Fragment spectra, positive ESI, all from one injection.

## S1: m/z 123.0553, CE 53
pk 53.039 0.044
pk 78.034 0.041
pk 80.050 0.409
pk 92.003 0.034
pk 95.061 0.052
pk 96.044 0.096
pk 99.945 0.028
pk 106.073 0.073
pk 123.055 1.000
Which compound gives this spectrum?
[M+H]+ of C6H6N2O; best candidate, uncertain: Nicotinamide, NC(=O)c1cccnc1. Confidence 0.63. RT = 14.3 min.
Chance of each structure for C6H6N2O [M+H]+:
  Nicotinamide, NC(=O)c1cccnc1 0.63
  something else 0.37
Fragment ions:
  m/z 123.055 C6H7N2O+ precursor
  m/z 96.044 C5H6NO+ (loss of HCN)
  m/z 95.061 C5H7N2+ (loss of CO)
  m/z 80.050 C5H6N+ (loss of HNCO)
  m/z 78.034 C5H4N+ (loss of CH3NO)
  m/z 53.039 C4H5+ (loss of C2H2N2O)

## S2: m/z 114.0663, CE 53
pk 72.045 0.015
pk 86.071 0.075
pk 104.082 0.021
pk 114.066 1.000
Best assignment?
[M+H]+ of C4H7N3O, probably Creatinine, CN1CC(=O)NC1=N. Confidence 0.71. RT = 14.5 min.
Chance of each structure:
  Creatinine, CN1CC(=O)NC1=N as [M+H]+ 0.71
  Creatine, CN(CC(=O)O)C(=N)N as [M+H-H2O]+ 0.05
  something else 0.24
Fragment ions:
  m/z 114.066 C4H8N3O+ precursor
  m/z 86.071 C3H8N3+ (loss of CO)
  m/z 72.045 C3H6NO+ (loss of CH2N2)

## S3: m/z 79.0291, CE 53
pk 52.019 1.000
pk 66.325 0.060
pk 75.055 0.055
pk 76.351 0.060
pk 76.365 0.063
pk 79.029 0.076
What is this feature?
Ion C4H3N2+, likely [M+H]+ of C4H2N2; structure open. A better scan would help confirm this. Confidence 0.88. RT = 14.1 min.
Chance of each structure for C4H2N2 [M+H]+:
  fumaronitrile, N#CC=CC#N 0.38
  2-methylidenepropanedinitrile, C=C(C#N)C#N 0.05
  something else 0.57
Fragment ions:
  m/z 79.029 C4H3N2+ precursor
  m/z 52.019 C3H2N+ (loss of HCN)

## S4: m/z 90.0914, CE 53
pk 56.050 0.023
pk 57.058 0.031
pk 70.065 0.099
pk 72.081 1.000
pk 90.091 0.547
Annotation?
[M+H]+ of C4H11NO, probably Dimethylethanolamine, CN(C)CCO. Confidence 0.77. The spectrum may be mixed. RT = 14.5 min.
Chance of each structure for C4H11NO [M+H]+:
  Dimethylethanolamine, CN(C)CCO 0.77
  something else 0.23
Fragment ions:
  m/z 90.091 C4H12NO+ precursor
  m/z 72.081 C4H10N+ (loss of H2O)

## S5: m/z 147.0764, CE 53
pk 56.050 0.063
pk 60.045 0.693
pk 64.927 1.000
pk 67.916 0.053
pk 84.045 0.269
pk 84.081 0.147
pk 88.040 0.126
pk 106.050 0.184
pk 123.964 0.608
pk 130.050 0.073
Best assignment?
Ion formula C5H11N2O3+; adduct and structure open. The spectrum may be mixed. RT = 14.3 min

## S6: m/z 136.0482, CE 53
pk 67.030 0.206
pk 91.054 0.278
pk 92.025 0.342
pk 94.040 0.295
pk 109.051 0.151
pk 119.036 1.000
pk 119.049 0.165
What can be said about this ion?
Low-mass fragments fit 94.040 C4H4N3+, 92.025 C4H2N3+, 67.030 C3H3N2+. Formula: undetermined. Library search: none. The spectrum may be mixed. RT = 14.1 min

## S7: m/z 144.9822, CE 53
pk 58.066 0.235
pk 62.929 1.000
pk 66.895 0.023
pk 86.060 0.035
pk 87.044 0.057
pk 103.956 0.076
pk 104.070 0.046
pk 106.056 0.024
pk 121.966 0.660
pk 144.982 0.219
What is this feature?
Reads as inorganic or metal-containing ion. Confidence 0.80. RT = 14.4 min

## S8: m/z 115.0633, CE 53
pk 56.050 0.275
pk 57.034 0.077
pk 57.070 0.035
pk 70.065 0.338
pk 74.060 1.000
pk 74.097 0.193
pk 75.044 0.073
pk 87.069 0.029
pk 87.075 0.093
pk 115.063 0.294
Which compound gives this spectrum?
Low-mass fragments fit 75.044 C3H7O2+, 74.060 C3H8NO+, 70.065 C4H8N+, 57.034 C3H5O+, 56.050 C3H6N+. Often a marker: 70.065 (proline immonium); isomers are possible. Formula: undetermined. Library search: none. The spectrum may be mixed. RT = 14.4 min

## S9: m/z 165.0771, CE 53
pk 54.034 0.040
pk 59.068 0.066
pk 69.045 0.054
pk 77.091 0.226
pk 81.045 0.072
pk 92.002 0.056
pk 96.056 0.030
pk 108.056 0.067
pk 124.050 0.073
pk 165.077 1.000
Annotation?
Best ion formula, uncertain: C7H9N4O+. Confidence 0.84. RT = 14.4 min.
Fragment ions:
  m/z 165.077 C7H9N4O+ precursor
  m/z 124.050 C5H6N3O+ (loss of C2H3N)
  m/z 108.056 C5H6N3+ (loss of C2H3NO)
  m/z 96.056 C4H6N3+ (loss of C3H3NO)
  m/z 92.002 C4N2O+•
  m/z 81.045 C4H5N2+ (loss of C3H4N2O)
  m/z 69.045 C3H5N2+ (loss of C4H4N2O)
  m/z 54.034 C3H4N+

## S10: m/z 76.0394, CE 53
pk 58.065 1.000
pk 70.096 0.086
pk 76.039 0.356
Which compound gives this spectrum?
Ion formula C2H6NO2+; adduct and structure open. A better scan would help confirm this. Some main peaks are unassigned, so the spectrum may be mixed. RT = 14.4 min

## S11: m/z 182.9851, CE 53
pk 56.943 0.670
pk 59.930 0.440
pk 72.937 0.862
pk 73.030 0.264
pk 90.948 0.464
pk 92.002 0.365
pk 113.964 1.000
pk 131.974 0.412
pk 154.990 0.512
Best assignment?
Reads as inorganic or metal-containing ion. Confidence 0.80. RT = 14.4 min

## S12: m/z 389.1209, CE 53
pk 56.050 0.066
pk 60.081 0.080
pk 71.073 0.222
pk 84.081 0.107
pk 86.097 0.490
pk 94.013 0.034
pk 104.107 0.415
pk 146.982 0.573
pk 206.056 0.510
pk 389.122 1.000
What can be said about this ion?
Best ion formula, uncertain: C10H28N2NaO8P2+. Confidence 0.85. RT = 14.5 min.
Fragment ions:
  m/z 389.122 C10H28N2NaO8P2+ precursor
  m/z 206.056 C5H14NNaO4P+
  m/z 104.107 C5H14NO+
  m/z 94.013 CH4NO4+
  m/z 86.097 C5H12N+
  m/z 84.081 C5H10N+
  m/z 60.081 C3H10N+
  m/z 56.050 C3H6N+

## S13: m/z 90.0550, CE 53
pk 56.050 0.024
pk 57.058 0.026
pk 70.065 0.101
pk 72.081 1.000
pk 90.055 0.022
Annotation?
Ion formula C3H8NO2+; adduct and structure open. Some main peaks are unassigned, so the spectrum may be mixed. RT = 14.3 min

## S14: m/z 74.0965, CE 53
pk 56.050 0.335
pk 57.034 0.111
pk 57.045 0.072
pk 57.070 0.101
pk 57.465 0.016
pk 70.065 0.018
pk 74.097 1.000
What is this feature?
Best ion formula, uncertain: C4H12N+. RT = 14.2 min

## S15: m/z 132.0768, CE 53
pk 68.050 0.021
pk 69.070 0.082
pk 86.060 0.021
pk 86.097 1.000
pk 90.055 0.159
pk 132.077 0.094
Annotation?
Ion formula C4H10N3O2+; adduct and structure open. Some main peaks are unassigned, so the spectrum may be mixed. The spectrum may be mixed. RT = 14.1 min

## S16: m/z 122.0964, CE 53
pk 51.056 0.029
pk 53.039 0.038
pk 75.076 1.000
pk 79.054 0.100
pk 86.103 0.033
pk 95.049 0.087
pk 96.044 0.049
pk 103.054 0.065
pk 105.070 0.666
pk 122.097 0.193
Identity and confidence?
Ion formula C8H12N+; adduct and structure open. The spectrum may be mixed. RT = 14.5 min

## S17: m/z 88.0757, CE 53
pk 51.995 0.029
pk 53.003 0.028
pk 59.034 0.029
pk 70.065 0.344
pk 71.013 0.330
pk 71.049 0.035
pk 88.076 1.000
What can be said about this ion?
Ion C4H10NO+, likely [M+H]+ of C4H9NO; structure open. Confidence 0.85. RT = 14.1 min.
Fragment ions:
  m/z 88.076 C4H10NO+ precursor
  m/z 71.049 C4H7O+ (loss of NH3)
  m/z 70.065 C4H8N+ (loss of H2O)

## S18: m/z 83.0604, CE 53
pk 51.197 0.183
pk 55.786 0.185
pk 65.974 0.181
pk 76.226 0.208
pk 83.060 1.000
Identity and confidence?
Ion formula C4H7N2+; adduct and structure open. A better scan would help confirm this. RT = 14.4 min

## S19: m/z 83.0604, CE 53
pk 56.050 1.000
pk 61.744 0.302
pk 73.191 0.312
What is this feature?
Ion C4H7N2+, likely [M+H]+ of C4H6N2; structure open. A better scan would help confirm this. Confidence 0.71. RT = 14.4 min.
Chance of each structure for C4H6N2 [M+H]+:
  Fomepizole, Cc1cn[nH]c1 0.33
  1-Methylimidazole, Cn1ccnc1 0.08
  something else 0.59
Fragment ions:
  m/z 56.050 C3H6N+ (loss of HCN)

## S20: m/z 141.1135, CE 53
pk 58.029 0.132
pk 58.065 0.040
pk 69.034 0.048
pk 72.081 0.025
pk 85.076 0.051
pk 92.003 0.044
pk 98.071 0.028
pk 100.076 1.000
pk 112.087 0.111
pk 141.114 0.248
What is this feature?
Ion formula C6H13N4+; adduct and structure open. RT = 14.5 min

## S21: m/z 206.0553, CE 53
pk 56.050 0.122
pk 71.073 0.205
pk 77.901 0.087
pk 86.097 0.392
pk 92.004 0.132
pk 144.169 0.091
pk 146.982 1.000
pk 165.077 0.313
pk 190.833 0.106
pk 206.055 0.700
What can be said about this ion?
[M+Na]+ of C5H14NO4P, probably Phosphocholine, C[N+](C)(C)CCOP(=O)([O-])O. Confidence 0.85. RT = 14.5 min.
Chance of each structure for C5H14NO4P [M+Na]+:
  Phosphocholine, C[N+](C)(C)CCOP(=O)([O-])O 0.85
  something else 0.15
Fragment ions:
  m/z 206.055 C5H14NNaO4P+ precursor
  m/z 146.982 C2H5NaO4P+ (loss of C3H9N)
  m/z 86.097 C5H12N+
  m/z 56.050 C3H6N+

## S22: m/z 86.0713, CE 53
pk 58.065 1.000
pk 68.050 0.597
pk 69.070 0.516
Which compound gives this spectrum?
Ion formula C3H8N3+; adduct and structure open. A better scan would help confirm this. The spectrum may be mixed. RT = 14.3 min

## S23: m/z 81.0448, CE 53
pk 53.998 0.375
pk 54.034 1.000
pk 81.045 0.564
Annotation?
Ion C4H5N2+, likely [M+H]+ of C4H4N2; structure open. Confidence 0.88. RT = 14.3 min.
Chance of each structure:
  Pyrimidine, c1cncnc1 as [M+H]+ 0.17
  1H-imidazol-5-ylmethanol, OCc1cnc[nH]1 as [M+H-H2O]+ 0.07
  Pyrazine, c1cnccn1 as [M+H]+ 0.03
  something else 0.73
Fragment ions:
  m/z 81.045 C4H5N2+ precursor
  m/z 54.034 C3H4N+ (loss of HCN)

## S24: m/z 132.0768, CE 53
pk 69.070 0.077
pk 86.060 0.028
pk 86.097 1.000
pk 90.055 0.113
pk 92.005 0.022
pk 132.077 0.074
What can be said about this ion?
Ion formula C4H10N3O2+; adduct and structure open. Some main peaks are unassigned, so the spectrum may be mixed. The spectrum may be mixed. RT = 14.5 min

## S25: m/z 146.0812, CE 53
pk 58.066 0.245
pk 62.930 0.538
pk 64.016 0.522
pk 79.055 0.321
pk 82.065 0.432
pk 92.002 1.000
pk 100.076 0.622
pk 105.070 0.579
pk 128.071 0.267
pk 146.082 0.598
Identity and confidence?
Best ion formula, uncertain: C6H12NO3+. RT = 14.1 min

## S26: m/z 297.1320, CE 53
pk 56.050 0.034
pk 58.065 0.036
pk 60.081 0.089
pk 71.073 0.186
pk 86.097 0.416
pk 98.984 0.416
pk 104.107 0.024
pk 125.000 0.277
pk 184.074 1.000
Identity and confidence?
Low-mass fragments fit 86.097 C5H12N+, 60.081 C3H10N+. Formula candidates: C14H18N4NaO2+ (score 0.17, explains 92%). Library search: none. RT = 14.5 min

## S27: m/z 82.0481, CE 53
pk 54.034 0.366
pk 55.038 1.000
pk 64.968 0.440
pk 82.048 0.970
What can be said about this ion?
Ion formula C4H5N2+; adduct and structure open. What was isolated is the M+1 isotope of that ion. RT = 14.5 min

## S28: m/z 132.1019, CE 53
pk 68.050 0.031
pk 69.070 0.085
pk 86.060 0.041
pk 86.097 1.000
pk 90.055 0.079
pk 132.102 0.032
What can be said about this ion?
Tentatively Leucine, CC(C)CC(N)C(=O)O or a related isomer (C6H13NO2, [M+H]+). Confidence 0.55. RT = 14.6 min.
Chance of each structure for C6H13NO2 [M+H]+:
  Leucine, CC(C)CC(N)C(=O)O 0.55
  Isoleucine, CCC(C)C(N)C(=O)O 0.06
  something else 0.39
Fragment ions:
  m/z 132.102 C6H14NO2+ precursor
  m/z 90.055 C3H8NO2+ (loss of C3H6)
  m/z 86.097 C5H12N+ (loss of CH2O2)
  m/z 86.060 C4H8NO+ (loss of C2H6O)
  m/z 69.070 C5H9+ (loss of CH5NO2)

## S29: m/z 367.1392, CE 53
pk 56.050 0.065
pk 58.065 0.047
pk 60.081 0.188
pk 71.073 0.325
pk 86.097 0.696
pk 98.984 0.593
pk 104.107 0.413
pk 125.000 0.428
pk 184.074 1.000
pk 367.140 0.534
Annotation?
Best ion formula, uncertain: C10H29N2O8P2+. Confidence 0.64. RT = 14.5 min.
Fragment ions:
  m/z 367.140 C10H29N2O8P2+ precursor
  m/z 184.074 C5H15NO4P+
  m/z 125.000 C2H6O4P+
  m/z 104.107 C5H14NO+
  m/z 98.984 H4O4P+
  m/z 86.097 C5H12N+
  m/z 60.081 C3H10N+
  m/z 58.065 C3H8N+
  m/z 56.050 C3H6N+

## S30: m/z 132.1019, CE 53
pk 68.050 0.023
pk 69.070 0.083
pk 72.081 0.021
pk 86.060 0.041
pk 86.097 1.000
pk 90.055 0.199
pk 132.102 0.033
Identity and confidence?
Tentatively Leucine, CC(C)CC(N)C(=O)O or a related isomer (C6H13NO2, [M+H]+). Likely class: Carboxylic acids and derivatives. Confidence 0.55. RT = 14.2 min.
Chance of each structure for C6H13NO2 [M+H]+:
  Leucine, CC(C)CC(N)C(=O)O 0.55
  Isoleucine, CCC(C)C(N)C(=O)O 0.06
  something else 0.39
Fragment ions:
  m/z 132.102 C6H14NO2+ precursor
  m/z 90.055 C3H8NO2+ (loss of C3H6)
  m/z 86.097 C5H12N+ (loss of CH2O2)
  m/z 86.060 C4H8NO+ (loss of C2H6O)
  m/z 69.070 C5H9+ (loss of CH5NO2)

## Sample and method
MS platform: Thermo Q Exactive Orbitrap
Study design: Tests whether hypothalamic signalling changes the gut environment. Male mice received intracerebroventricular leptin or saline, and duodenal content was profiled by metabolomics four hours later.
Run details: run type: pooled QC; treatment group: Quality Control; material: Duodenum; sample source: Quality Control
Study: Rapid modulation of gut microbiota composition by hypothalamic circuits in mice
